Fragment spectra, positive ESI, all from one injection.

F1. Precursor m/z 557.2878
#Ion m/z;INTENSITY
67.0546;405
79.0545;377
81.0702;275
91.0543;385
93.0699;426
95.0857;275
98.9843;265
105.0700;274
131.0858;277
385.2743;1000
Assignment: A weak lead: LPG 22:6, C28H45O9P, [M+H]+. It comes off at 373 s.
Peaks:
- 67.0546 C5H7+
- 79.0545 C6H7+
- 81.0702 C6H9+
- 91.0543 C7H7+
- 93.0699 C7H9+
- 95.0857 C7H11+
- 98.9843 H4O4P+
- 105.0700 C8H9+
- 131.0858 C10H11+
- 385.2743 C25H37O3+ (C3H9O6P lost)

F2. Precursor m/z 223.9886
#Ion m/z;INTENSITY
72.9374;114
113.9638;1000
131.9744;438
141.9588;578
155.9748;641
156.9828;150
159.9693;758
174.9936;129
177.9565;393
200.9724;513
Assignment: Reads as inorganic or metal-containing ion. It comes off at 374 s.

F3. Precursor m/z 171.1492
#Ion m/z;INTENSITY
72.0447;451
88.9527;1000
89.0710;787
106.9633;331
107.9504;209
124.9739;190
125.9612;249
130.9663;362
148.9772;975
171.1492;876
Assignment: Likely formula C9H18N2O ([M+H]+, ion C9H19N2O+). Some main peaks are unassigned, so the spectrum may be mixed. It comes off at 375 s.

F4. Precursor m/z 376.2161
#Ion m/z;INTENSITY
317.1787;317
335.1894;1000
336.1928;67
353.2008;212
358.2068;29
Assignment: Not annotated. It comes off at 380 s.

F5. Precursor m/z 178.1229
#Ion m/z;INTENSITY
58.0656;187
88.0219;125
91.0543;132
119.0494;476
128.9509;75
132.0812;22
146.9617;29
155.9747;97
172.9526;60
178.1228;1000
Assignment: The ion is C11H16NO+. A better scan would help confirm this. It comes off at 365 s.
Peaks:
- 58.0656 C3H8N+ (C8H8O lost)
- 91.0543 C7H7+ (C4H9NO lost)
- 119.0494 C8H7O+ (C3H9N lost)
- 132.0812 C9H10N+ (C2H6O lost)
- 178.1228 C11H16NO+ precursor
Structure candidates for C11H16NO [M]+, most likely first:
- 36% trimethyl(phenacyl)azanium, C[N+](C)(C)CC(=O)c1ccccc1
- 24% (2-formylphenyl)methyl-trimethylazanium, C[N+](C)(C)Cc1ccccc1C=O
- 40% other

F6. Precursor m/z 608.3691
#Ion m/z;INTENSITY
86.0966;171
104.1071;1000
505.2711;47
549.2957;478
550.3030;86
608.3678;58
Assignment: A weak lead: LPC 23:4, C31H56NO7P, [M+Na]+. Another ion of the same compound would help confirm this. It comes off at 378 s.
Peaks:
- 86.0966 C5H12N+
- 104.1071 C5H14NO+
- 505.2711 C26H43NaO6P+ (C5H13NO lost)
- 549.2957 C28H47NaO7P+ (C3H9N lost)
- 608.3678 C31H56NNaO7P+ precursor

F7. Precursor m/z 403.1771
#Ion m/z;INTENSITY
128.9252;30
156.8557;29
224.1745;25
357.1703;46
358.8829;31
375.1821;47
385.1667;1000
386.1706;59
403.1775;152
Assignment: Probably not a sample metabolite as such: iron adduct ion, FeC18H35O6+. It comes off at 381 s.

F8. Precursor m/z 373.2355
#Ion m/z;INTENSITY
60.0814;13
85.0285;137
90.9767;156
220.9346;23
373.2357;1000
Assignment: Best ion formula, uncertain: C18H38KO5+. Another ion of the same compound would help confirm this. It comes off at 370 s.

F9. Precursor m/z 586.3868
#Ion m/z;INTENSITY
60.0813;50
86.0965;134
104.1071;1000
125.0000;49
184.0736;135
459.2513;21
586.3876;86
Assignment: A weak lead: LPC 23:4, C31H56NO7P, [M+H]+. It comes off at 378 s.
Peaks:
- 60.0813 C3H10N+
- 86.0965 C5H12N+
- 104.1071 C5H14NO+
- 125.0000 C2H6O4P+
- 184.0736 C5H15NO4P+
- 586.3876 C31H57NO7P+ precursor

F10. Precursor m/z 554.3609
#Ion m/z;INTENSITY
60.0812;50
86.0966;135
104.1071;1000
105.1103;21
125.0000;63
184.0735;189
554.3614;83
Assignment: Best ion formula, uncertain: C30H53NO6P+. It comes off at 368 s.
Peaks:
- 60.0812 C3H10N+
- 86.0966 C5H12N+
- 104.1071 C5H14NO+
- 125.0000 C2H6O4P+
- 184.0735 C5H15NO4P+
- 554.3614 C30H53NO6P+ precursor

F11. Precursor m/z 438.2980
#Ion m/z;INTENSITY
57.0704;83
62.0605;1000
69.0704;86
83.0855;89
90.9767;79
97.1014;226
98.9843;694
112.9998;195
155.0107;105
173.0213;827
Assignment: Likely formula C21H44NO6P ([M+H]+, ion C21H45NO6P+). Likely class: Glycerophospholipids. It comes off at 366 s.
Peaks:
- 57.0704 C4H9+
- 62.0605 C2H8NO+
- 69.0704 C5H9+
- 83.0855 C6H11+
- 97.1014 C7H13+
- 98.9843 H4O4P+
- 112.9998 CH6O4P+
- 155.0107 C3H8O5P+
- 173.0213 C3H10O6P+

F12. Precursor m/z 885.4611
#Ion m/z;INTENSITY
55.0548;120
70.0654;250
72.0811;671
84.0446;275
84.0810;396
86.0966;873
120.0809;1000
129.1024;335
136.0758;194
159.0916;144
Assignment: Low-mass fragments fit 159.0916 C10H11N2+, 136.0758 C8H10NO+, 129.1024 C6H13N2O+, 120.0809 C8H10N+, 86.0966 C5H12N+, 84.0810 C5H10N+, 84.0446 C4H6NO+, 72.0811 C4H10N+, 70.0654 C4H8N+, 55.0548 C4H7+. It comes off at 368 s.

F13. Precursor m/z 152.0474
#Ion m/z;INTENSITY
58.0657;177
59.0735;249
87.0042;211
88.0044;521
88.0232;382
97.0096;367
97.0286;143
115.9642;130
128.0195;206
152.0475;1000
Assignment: Low-mass fragments fit 97.0286 C5H5O2+, 58.0657 C3H8N+. It comes off at 365 s.

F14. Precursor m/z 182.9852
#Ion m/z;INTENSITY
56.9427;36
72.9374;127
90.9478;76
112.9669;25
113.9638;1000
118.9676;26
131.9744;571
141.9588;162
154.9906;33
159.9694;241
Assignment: Reads as inorganic or metal-containing ion. It comes off at 372 s.

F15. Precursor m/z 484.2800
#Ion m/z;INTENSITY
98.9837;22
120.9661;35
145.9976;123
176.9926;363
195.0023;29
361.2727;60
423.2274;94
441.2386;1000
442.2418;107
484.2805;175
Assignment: A weak lead: LPE O-18:3, C23H44NO6P, [M+Na]+. It comes off at 371 s.
Peaks:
- 145.9976 C2H6NNaO3P+
- 176.9926 C3H7NaO5P+
- 361.2727 C21H38NaO3+ (C2H6NO3P lost)
- 423.2274 C21H37NaO5P+ (C2H7NO lost)
- 441.2386 C21H39NaO6P+ (C2H5N lost)
- 484.2805 C23H44NNaO6P+ precursor

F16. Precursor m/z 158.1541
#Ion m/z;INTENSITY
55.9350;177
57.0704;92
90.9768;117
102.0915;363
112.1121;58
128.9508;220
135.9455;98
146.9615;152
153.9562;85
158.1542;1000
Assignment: Likely formula C9H19NO ([M+H]+, ion C9H20NO+). It comes off at 369 s.

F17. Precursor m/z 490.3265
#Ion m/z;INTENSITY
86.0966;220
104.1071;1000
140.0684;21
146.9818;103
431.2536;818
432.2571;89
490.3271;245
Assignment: Probably LPC O-15:0, C23H50NO6P, as [M+Na]+. It comes off at 365 s.
Peaks:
- 86.0966 C5H12N+
- 104.1071 C5H14NO+
- 146.9818 C2H5NaO4P+
- 431.2536 C20H41NaO6P+ (C3H9N lost)
- 490.3271 C23H50NNaO6P+ precursor

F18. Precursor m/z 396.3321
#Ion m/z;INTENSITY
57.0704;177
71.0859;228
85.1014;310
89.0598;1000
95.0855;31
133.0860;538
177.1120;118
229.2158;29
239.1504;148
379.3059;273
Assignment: [M+NH4]+ of C20H42O6; a weak lead is 2-[2-[2-[2-(2-decoxyethoxy)ethoxy]ethoxy]ethoxy]ethanol, CCCCCCCCCCOCCOCCOCCOCCOCCO or something close to it. It comes off at 380 s.
Peaks:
- 57.0704 C4H9+
- 71.0859 C5H11+
- 85.1014 C6H13+
- 89.0598 C4H9O2+
- 133.0860 C6H13O3+
- 177.1120 C8H17O4+
- 379.3059 C20H43O6+ (NH3 lost)
Structure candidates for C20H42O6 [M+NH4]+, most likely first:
- 53% 2-[2-[2-[2-(2-decoxyethoxy)ethoxy]ethoxy]ethoxy]ethanol, CCCCCCCCCCOCCOCCOCCOCCOCCO
- 6% CCCCC(C)CCCCOCCOCCOCCOCCOCCO
- 5% CCCCCCC(C)CCOCCOCCOCCOCCOCCO
- 4% CC(C)CCCCCCCOCCOCCOCCOCCOCCO
- 4% CCCCCC(C)CCCOCCOCCOCCOCCOCCO
- 28% other

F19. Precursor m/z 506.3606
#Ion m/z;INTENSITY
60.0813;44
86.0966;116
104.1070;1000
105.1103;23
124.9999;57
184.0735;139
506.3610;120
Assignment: Probably LPC O-18:2, C26H52NO6P, as [M+H]+. It comes off at 370 s.
Peaks:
- 60.0813 C3H10N+
- 86.0966 C5H12N+
- 104.1070 C5H14NO+
- 124.9999 C2H6O4P+
- 184.0735 C5H15NO4P+
- 506.3610 C26H53NO6P+ precursor

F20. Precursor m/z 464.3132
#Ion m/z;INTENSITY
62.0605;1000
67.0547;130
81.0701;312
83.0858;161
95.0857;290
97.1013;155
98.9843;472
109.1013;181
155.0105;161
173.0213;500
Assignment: A weak lead: LPE O-18:2, C23H46NO6P, [M+H]+. It comes off at 367 s.
Peaks:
- 62.0605 C2H8NO+
- 67.0547 C5H7+
- 81.0701 C6H9+
- 83.0858 C6H11+
- 95.0857 C7H11+
- 97.1013 C7H13+
- 98.9843 H4O4P+
- 109.1013 C8H13+
- 155.0105 C3H8O5P+
- 173.0213 C3H10O6P+

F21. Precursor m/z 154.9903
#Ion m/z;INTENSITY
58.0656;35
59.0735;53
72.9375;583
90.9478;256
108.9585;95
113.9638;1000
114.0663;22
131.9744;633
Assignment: Reads as inorganic or metal-containing ion. It comes off at 373 s.

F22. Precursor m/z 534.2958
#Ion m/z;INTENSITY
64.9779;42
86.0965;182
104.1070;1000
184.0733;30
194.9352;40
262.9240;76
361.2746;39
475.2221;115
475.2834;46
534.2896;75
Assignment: Probably LPC 16:0, C24H50NO7P, as [M+K]+. It comes off at 375 s.
Peaks:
- 86.0965 C5H12N+
- 104.1070 C5H14NO+
- 475.2221 C21H41KO7P+ (C3H9N lost)

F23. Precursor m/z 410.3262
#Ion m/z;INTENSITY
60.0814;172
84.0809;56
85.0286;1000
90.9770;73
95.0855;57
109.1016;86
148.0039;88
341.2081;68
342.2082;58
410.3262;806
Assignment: A weak lead: CAR 17:2, C24H43NO4, [M+H]+. It comes off at 377 s.
Peaks:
- 60.0814 C3H10N+
- 84.0809 C5H10N+
- 85.0286 C4H5O2+
- 95.0855 C7H11+
- 109.1016 C8H13+
- 410.3262 C24H44NO4+ precursor

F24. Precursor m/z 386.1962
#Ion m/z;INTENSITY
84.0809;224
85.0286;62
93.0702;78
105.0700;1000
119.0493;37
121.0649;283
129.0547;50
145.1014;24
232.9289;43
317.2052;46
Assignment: Best ion formula, uncertain: C22H28NO5+. It comes off at 367 s.
Peaks:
- 85.0286 C4H5O2+
- 93.0702 C7H9+
- 105.0700 C8H9+
- 121.0649 C8H9O+
- 129.0547 C6H9O3+

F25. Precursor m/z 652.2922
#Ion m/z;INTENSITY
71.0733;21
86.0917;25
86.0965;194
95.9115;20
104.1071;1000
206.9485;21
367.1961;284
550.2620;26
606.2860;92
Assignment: Tentative formulas, best first: C27H46N3O15+ (82% of fragment height). If right, neutral C27H45N3O15, [M+H]+. Under C27H46N3O15+: fragments: 606.2860 C26H44N3O13+, 367.1961 C16H31O9+, 104.1071 C5H14NO+, 86.0965 C5H12N+. It comes off at 364 s.

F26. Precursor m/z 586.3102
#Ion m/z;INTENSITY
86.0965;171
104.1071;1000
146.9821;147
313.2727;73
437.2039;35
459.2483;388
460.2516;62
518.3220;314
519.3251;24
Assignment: Low-mass fragments fit 104.1071 C5H14NO+, 86.0965 C5H12N+. It comes off at 375 s.

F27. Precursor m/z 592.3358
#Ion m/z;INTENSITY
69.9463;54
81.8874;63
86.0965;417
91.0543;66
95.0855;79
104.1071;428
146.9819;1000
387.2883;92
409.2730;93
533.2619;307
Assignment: Probably LPC 22:5, C30H52NO7P, as [M+Na]+. It comes off at 369 s.
Peaks:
- 86.0965 C5H12N+
- 91.0543 C7H7+
- 95.0855 C7H11+
- 104.1071 C5H14NO+
- 146.9819 C2H5NaO4P+
- 533.2619 C27H43NaO7P+ (C3H9N lost)

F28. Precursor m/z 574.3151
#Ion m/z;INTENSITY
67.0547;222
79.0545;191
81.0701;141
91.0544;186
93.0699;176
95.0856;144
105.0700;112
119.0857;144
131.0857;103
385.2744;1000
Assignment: A weak lead: LPG 22:6, C28H45O9P, [M+NH4]+. It comes off at 370 s.
Peaks:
- 67.0547 C5H7+
- 79.0545 C6H7+
- 81.0701 C6H9+
- 91.0544 C7H7+
- 93.0699 C7H9+
- 95.0856 C7H11+
- 105.0700 C8H9+
- 119.0857 C9H11+
- 131.0857 C10H11+
- 385.2744 C25H37O3+ (C3H12NO6P lost)

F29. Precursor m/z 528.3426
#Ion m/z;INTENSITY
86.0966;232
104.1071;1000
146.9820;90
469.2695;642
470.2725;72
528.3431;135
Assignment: Probably LPC O-18:2, C26H52NO6P, as [M+Na]+. It comes off at 371 s.
Peaks:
- 86.0966 C5H12N+
- 104.1071 C5H14NO+
- 146.9820 C2H5NaO4P+
- 469.2695 C23H43NaO6P+ (C3H9N lost)
- 528.3431 C26H52NNaO6P+ precursor

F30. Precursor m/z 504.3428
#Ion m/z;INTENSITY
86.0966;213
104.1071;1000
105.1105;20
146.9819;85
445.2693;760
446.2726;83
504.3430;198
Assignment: A weak lead: LPC O-16:0, C24H52NO6P, [M+Na]+. It comes off at 382 s.
Peaks:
- 86.0966 C5H12N+
- 104.1071 C5H14NO+
- 146.9819 C2H5NaO4P+
- 445.2693 C21H43NaO6P+ (C3H9N lost)
- 504.3430 C24H52NNaO6P+ precursor

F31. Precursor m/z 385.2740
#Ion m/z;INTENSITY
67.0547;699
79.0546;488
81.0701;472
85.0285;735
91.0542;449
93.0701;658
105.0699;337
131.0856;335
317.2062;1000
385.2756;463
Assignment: The ion is C25H37O3+. It comes off at 375 s.
Peaks:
- 67.0547 C5H7+
- 79.0546 C6H7+
- 81.0701 C6H9+
- 85.0285 C4H5O2+
- 91.0542 C7H7+
- 93.0701 C7H9+
- 105.0699 C8H9+
- 131.0856 C10H11+
- 385.2756 C25H37O3+ precursor

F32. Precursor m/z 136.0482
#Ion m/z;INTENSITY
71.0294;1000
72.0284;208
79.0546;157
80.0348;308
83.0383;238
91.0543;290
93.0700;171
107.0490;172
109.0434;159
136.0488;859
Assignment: Best ion formula, uncertain: C4H7N3NaO+. Another ion of the same compound would help confirm this. It comes off at 363 s.

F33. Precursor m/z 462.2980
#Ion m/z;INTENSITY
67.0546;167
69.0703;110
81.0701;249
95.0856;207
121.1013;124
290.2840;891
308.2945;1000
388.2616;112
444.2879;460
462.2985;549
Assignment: Probably LPE O-18:3, C23H44NO6P, as [M+H]+. It comes off at 370 s.
Peaks:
- 67.0546 C5H7+
- 69.0703 C5H9+
- 81.0701 C6H9+
- 95.0856 C7H11+
- 121.1013 C9H13+
- 290.2840 C20H36N+ (C3H9O6P lost)
- 308.2945 C20H38NO+ (C3H7O5P lost)
- 388.2616 C20H39NO4P+ (C3H6O2 lost)
- 444.2879 C23H43NO5P+ (H2O lost)
- 462.2985 C23H45NO6P+ precursor

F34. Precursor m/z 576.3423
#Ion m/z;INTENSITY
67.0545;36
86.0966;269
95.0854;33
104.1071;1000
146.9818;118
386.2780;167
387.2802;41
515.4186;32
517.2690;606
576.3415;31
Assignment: Best ion formula, uncertain: C30H52NNaO6P+. Another ion of the same compound would help confirm this. It comes off at 369 s.
Peaks:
- 86.0966 C5H12N+
- 104.1071 C5H14NO+
- 146.9818 C2H5NaO4P+
- 386.2780 C23H39NaO3+•
- 517.2690 C27H43NaO6P+ (C3H9N lost)
- 576.3415 C30H52NNaO6P+ precursor
